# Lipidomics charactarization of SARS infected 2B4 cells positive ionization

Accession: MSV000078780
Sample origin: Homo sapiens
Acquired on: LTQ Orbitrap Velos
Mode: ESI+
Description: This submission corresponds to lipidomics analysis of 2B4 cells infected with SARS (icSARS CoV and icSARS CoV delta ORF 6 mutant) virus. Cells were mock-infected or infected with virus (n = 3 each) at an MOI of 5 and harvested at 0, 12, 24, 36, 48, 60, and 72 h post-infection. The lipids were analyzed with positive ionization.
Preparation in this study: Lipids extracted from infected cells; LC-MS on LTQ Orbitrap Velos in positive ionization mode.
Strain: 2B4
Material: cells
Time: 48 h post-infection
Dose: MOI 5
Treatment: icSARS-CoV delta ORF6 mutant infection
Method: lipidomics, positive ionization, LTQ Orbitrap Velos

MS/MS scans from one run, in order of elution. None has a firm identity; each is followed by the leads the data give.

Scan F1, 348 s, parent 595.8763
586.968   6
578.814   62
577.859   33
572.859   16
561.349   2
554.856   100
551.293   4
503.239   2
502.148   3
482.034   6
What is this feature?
Reads as inorganic or metal-containing ion.

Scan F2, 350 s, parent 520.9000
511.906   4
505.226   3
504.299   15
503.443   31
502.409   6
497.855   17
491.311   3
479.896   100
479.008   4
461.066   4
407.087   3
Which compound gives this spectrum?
Reads as inorganic or metal-containing ion. This scan alone may not settle the call.

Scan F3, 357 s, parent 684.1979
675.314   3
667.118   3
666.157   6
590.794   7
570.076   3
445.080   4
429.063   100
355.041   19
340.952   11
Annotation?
Reads as siloxane background ion. This scan alone may not settle the call.

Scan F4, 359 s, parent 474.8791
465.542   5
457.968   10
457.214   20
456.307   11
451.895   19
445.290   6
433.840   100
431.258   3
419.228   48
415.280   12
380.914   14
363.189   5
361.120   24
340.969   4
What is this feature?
Reads as inorganic or metal-containing ion. This scan alone may not settle the call.

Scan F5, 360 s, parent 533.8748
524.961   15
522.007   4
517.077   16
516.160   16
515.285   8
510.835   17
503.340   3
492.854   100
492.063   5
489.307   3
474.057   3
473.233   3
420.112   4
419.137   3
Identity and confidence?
Reads as inorganic or metal-containing ion. This scan alone may not settle the call.

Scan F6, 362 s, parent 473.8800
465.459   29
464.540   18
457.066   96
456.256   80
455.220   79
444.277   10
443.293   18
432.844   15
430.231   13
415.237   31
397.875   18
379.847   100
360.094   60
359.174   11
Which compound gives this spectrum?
Reads as inorganic or metal-containing ion. This scan alone may not settle the call.

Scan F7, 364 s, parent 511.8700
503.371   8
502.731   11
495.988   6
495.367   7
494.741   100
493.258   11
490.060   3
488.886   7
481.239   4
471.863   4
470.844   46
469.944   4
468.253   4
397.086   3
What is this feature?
Reads as inorganic or metal-containing ion. This scan alone may not settle the call.

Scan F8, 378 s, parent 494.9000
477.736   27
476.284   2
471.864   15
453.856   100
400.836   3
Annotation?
Reads as inorganic or metal-containing ion. This scan alone may not settle the call.

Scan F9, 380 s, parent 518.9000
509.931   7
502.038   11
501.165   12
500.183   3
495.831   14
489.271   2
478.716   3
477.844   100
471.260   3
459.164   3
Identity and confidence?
Reads as inorganic or metal-containing ion. This scan alone may not settle the call.

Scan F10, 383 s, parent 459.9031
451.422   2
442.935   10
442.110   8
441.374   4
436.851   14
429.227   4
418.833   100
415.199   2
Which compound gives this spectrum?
Reads as inorganic or metal-containing ion. This scan alone may not settle the call.

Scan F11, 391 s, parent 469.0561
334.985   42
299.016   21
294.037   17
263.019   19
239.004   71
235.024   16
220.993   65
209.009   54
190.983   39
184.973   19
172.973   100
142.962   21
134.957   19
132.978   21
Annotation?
Reads as metal adduct ion.

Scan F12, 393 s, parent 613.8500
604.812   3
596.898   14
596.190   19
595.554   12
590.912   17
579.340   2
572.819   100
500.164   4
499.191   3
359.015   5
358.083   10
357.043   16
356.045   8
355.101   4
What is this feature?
Reads as inorganic or metal-containing ion. This scan alone may not settle the call.

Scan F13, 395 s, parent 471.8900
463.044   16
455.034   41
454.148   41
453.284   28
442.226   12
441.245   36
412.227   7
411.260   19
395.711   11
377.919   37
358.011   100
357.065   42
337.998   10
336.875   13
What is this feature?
Reads as inorganic or metal-containing ion. This scan alone may not settle the call.

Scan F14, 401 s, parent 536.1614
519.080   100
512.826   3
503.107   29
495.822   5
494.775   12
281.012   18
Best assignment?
Reads as siloxane background ion. This scan alone may not settle the call.

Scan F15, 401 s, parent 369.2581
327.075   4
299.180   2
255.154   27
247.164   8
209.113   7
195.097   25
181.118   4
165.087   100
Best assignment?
Formula candidates: C19H38NaO5+, score 0.15. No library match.

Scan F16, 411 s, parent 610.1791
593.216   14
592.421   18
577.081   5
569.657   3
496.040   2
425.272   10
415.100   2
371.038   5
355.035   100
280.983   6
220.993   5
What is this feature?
Reads as siloxane background ion. This scan alone may not settle the call.

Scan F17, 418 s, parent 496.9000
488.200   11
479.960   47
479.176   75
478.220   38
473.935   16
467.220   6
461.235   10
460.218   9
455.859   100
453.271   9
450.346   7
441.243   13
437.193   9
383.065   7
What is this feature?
Reads as inorganic or metal-containing ion. This scan alone may not settle the call.

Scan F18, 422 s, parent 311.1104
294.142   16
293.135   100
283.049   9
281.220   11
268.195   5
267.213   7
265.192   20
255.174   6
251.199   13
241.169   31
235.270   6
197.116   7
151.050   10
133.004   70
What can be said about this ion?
Ion formula probably C16H15N4O3+. This scan alone may not settle the call. Much of the strong signal is not assigned to this ion.

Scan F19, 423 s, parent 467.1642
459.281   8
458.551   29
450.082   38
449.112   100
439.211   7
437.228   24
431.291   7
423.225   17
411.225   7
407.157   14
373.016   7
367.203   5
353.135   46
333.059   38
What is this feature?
Ion formula probably C24H28NaO8+. Much of the strong signal is not assigned to this ion.

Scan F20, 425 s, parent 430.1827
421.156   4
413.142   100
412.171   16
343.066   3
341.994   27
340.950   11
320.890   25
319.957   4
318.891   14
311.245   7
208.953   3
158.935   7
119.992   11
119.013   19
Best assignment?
Ion formula probably C23H28NO7+. Much of the strong signal is not assigned to this ion.

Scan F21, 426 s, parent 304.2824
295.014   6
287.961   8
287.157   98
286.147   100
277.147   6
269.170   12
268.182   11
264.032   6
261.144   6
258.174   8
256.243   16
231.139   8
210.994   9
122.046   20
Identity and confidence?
The ion is C17H38NO3+. This scan alone may not settle the call. Much of the strong signal is not assigned to this ion.

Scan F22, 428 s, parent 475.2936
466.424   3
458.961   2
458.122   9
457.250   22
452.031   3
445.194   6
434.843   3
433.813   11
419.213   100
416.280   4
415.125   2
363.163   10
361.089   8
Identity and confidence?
Ion formula probably C28H44O4P+. This scan alone may not settle the call. Much of the strong signal is not assigned to this ion.

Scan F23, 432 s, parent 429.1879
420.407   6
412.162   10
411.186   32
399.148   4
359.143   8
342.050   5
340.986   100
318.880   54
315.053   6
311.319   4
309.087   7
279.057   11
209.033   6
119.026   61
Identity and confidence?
Reads as metal adduct ion. This scan alone may not settle the call.

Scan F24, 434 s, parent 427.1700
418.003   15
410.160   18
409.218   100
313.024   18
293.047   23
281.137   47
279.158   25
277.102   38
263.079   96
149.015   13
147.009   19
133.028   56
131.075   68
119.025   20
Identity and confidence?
Ion formula probably C22H28NaO7+. This scan alone may not settle the call. Much of the strong signal is not assigned to this ion.

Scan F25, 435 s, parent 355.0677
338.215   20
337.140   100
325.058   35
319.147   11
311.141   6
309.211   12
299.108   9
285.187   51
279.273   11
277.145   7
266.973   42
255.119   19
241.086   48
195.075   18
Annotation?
Reads as siloxane background ion. This scan alone may not settle the call.

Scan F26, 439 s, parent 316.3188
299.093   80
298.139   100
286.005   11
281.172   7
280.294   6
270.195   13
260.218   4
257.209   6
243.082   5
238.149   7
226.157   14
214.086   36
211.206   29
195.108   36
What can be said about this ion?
Ion formula probably C19H42NO2+. Much of the strong signal is not assigned to this ion.

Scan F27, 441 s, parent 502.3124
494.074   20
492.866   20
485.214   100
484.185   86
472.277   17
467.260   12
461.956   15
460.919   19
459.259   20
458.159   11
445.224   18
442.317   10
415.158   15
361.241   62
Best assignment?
Ion formula probably C29H44NO6+. This scan alone may not settle the call. Much of the strong signal is not assigned to this ion.

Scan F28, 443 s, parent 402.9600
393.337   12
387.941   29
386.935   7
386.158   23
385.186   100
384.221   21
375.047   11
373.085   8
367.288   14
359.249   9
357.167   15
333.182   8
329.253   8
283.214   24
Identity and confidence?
Reads as inorganic or metal-containing ion. This scan alone may not settle the call.

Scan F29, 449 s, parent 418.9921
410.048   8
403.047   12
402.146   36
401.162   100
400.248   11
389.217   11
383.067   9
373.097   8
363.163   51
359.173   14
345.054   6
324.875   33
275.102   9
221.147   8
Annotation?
Reads as inorganic or metal-containing ion. This scan alone may not settle the call.
